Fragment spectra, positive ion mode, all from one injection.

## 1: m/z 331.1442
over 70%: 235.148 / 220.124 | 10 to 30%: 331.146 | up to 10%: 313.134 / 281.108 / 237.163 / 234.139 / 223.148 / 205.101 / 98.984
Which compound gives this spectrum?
Formula candidates: C13H23N4O4S+ 0.10. RT 2.0 min.

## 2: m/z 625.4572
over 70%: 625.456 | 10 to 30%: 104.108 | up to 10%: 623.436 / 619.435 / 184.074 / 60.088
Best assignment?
Tentatively the lipid PC 23:0 (C31H62NO8P, [M+NH4]+). RT 1.9 min.
Peak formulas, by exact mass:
  m/z 625.456 C31H66N2O8P+ (precursor)
  m/z 104.108 C5H14NO+

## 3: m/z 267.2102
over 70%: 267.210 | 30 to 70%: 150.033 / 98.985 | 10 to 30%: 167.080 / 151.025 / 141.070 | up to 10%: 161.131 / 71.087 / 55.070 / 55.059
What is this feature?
Ion formula probably C20H27+. Another ion of the same compound would help confirm this. RT 2.0 min.

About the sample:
Run type: pooled QC
Data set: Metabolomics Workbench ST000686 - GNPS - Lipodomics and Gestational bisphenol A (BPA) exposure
Keywords: Metabolomics Workbench, ST000686, MS analysis
MassIVE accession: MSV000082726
